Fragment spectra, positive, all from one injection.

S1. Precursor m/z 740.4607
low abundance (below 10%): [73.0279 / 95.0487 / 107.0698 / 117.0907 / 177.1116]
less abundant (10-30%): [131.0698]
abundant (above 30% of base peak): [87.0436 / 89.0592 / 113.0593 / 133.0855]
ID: [M+NH4]+ of C32H66O17; best candidate, uncertain: HO-PEG16-OH, OCCOCCOCCOCCOCCOCCOCCOCCOCCOCCOCCOCCOCCOCCOCCOCCO. Likely class: Organooxygen compounds. Eluted at 524 s.
Peaks:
- 177.1116 C8H17O4+
- 133.0855 C6H13O3+
- 131.0698 C6H11O3+
- 117.0907 C6H13O2+
- 113.0593 C6H9O2+
- 107.0698 C4H11O3+
- 95.0487 C6H7O+
- 89.0592 C4H9O2+
- 87.0436 C4H7O2+
- 73.0279 C3H5O2+
Structure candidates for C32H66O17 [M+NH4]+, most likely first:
- HO-PEG16-OH, OCCOCCOCCOCCOCCOCCOCCOCCOCCOCCOCCOCCOCCOCCOCCOCCO 0.60
- CCOC(O)COCCOCCOCCOCCOCCOCCOCCOCCOCCOCCOCCOCCOCCOCCO 0.05
- not listed 0.35

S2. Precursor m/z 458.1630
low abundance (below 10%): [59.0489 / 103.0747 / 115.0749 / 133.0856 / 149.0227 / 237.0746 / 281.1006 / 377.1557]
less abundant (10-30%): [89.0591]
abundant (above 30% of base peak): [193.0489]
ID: Likely formula C20H24O11 ([M+NH4]+, ion C20H28NO11+). Eluted at 539 s.
Peaks:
- 281.1006 C14H17O6+
- 237.0746 C12H13O5+
- 193.0489 C10H9O4+
- 149.0227 C8H5O3+
- 133.0856 C6H13O3+
- 115.0749 C6H11O2+
- 103.0747 C5H11O2+
- 89.0591 C4H9O2+
- 59.0489 C3H7O+

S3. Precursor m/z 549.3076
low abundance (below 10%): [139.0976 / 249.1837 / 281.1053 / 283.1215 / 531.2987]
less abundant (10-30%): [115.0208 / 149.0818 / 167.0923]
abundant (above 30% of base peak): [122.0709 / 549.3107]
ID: Low-mass fragments fit 167.0923 C7H11N4O+, 149.0818 C7H9N4+, 139.0976 C6H11N4+, 122.0709 C6H8N3+. Formula candidates: C28H45N4O5S+ (97% of fragment height). Eluted at 543 s.

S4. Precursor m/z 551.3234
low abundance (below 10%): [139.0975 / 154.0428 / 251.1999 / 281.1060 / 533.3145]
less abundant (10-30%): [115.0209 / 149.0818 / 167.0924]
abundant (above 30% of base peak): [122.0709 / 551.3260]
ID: Tentative composition C28H47N4O5S+. Eluted at 580 s.
Peaks:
- 551.3260 C28H47N4O5S+ (precursor)
- 251.1999 C16H27O2+
- 167.0924 C7H11N4O+
- 154.0428 C6H8N3S+
- 149.0818 C7H9N4+
- 139.0975 C6H11N4+
- 122.0709 C6H8N3+
- 115.0209 C5H7OS+

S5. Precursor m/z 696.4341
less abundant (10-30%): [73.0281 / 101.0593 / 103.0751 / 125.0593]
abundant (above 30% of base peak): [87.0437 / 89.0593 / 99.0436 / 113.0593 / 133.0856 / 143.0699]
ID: [M+NH4]+ of C30H62O16; a weak lead is HO-PEG15-OH, OCCOCCOCCOCCOCCOCCOCCOCCOCCOCCOCCOCCOCCOCCOCCO or something close to it. The call may need more than this one scan. Eluted at 591 s.
Peaks:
- 143.0699 C7H11O3+
- 133.0856 C6H13O3+
- 125.0593 C7H9O2+
- 113.0593 C6H9O2+
- 103.0751 C5H11O2+
- 101.0593 C5H9O2+
- 99.0436 C5H7O2+
- 89.0593 C4H9O2+
- 87.0437 C4H7O2+
- 73.0281 C3H5O2+
Structure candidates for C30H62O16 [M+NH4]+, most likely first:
- HO-PEG15-OH, OCCOCCOCCOCCOCCOCCOCCOCCOCCOCCOCCOCCOCCOCCOCCO 0.27
- not listed 0.73

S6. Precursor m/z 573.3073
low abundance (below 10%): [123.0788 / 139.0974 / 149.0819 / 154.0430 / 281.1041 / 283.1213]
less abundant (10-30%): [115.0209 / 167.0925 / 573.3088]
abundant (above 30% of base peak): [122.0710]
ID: Low-mass fragments fit 167.0925 C7H11N4O+, 149.0819 C7H9N4+, 139.0974 C6H11N4+, 122.0710 C6H8N3+. Eluted at 598 s.

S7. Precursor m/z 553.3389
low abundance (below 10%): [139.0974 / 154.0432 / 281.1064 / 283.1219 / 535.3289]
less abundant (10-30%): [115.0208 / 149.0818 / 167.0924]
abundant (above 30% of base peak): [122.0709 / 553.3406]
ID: Formula candidates: C28H49N4O5S+ (100% of fragment height). Top candidate: [M+H]+ of C28H48N4O5S. Assuming C28H49N4O5S+: assigned ions: 535.3289 C28H47N4O4S+, 167.0924 C7H11N4O+, 154.0432 C6H8N3S+, 149.0818 C7H9N4+, 139.0974 C6H11N4+, 122.0709 C6H8N3+, 115.0208 C5H7OS+. Eluted at 621 s.

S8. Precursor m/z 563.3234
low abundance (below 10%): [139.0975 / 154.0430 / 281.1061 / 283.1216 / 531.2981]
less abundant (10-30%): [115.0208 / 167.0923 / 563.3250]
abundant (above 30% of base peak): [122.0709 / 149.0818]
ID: Tentative composition C29H47N4O5S+. Eluted at 625 s.
Peaks:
- 563.3250 C29H47N4O5S+ (precursor)
- 531.2981 C28H43N4O4S+
- 167.0923 C7H11N4O+
- 154.0430 C6H8N3S+
- 149.0818 C7H9N4+
- 139.0975 C6H11N4+
- 122.0709 C6H8N3+
- 115.0208 C5H7OS+

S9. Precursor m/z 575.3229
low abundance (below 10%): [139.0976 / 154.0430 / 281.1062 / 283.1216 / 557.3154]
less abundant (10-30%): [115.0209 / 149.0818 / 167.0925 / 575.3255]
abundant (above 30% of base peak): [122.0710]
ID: Low-mass fragments fit 167.0925 C7H11N4O+, 149.0818 C7H9N4+, 139.0976 C6H11N4+, 122.0710 C6H8N3+. Formula candidates: C30H47N4O5S+ (98% of fragment height). Eluted at 635 s.

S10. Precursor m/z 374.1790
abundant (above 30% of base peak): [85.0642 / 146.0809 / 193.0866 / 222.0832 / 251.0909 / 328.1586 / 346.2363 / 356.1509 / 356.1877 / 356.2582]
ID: Low-mass fragments fit 146.0809 C6H12NO3+, 85.0642 C5H9O+. Eluted at 635 s.

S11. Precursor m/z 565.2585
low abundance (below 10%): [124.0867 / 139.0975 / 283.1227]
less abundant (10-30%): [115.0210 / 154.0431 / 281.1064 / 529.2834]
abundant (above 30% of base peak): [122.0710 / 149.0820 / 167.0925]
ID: Losses from the precursor: HCl to 529.2834. Low-mass fragments fit 167.0925 C7H11N4O+, 149.0820 C7H9N4+, 139.0975 C6H11N4+, 124.0867 C6H10N3+, 122.0710 C6H8N3+. Eluted at 643 s.

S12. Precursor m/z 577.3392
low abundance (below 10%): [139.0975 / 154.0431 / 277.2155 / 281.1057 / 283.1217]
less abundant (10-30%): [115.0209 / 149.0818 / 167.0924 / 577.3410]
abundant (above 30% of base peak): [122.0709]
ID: Low-mass fragments fit 167.0924 C7H11N4O+, 149.0818 C7H9N4+, 139.0975 C6H11N4+, 122.0709 C6H8N3+. Formula candidates: C30H49N4O5S+ (94% of fragment height). Eluted at 645 s.

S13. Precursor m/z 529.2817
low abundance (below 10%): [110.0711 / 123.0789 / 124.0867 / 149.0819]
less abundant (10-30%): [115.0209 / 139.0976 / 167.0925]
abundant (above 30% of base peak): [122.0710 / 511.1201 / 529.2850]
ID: Low-mass fragments fit 167.0925 C7H11N4O+, 149.0819 C7H9N4+, 139.0976 C6H11N4+, 124.0867 C6H10N3+, 122.0710 C6H8N3+. Eluted at 646 s.

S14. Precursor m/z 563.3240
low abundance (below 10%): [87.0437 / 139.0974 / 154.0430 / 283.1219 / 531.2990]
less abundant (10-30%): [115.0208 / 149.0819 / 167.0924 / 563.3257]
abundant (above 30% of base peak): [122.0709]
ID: Tentative composition C29H47N4O5S+. Eluted at 659 s.
Peaks:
- 563.3257 C29H47N4O5S+ (precursor)
- 531.2990 C28H43N4O4S+
- 167.0924 C7H11N4O+
- 154.0430 C6H8N3S+
- 149.0819 C7H9N4+
- 139.0974 C6H11N4+
- 122.0709 C6H8N3+
- 115.0208 C5H7OS+
- 87.0437 C4H7O2+

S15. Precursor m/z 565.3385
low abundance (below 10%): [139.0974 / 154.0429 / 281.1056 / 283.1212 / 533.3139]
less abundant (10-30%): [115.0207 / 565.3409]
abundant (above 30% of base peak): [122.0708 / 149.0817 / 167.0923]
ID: Low-mass fragments fit 167.0923 C7H11N4O+, 149.0817 C7H9N4+, 139.0974 C6H11N4+, 122.0708 C6H8N3+. Eluted at 672 s.

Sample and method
Source given for the study: environmental samples
Instrument: LTQ Orbitrap Elite
Study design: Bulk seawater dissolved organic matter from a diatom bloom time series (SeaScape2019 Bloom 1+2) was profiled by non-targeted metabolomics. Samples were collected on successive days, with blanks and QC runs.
Sample: extract: solid phase extraction, PPL 200 mg; material: bulk seawater dissolved organic matter
Title: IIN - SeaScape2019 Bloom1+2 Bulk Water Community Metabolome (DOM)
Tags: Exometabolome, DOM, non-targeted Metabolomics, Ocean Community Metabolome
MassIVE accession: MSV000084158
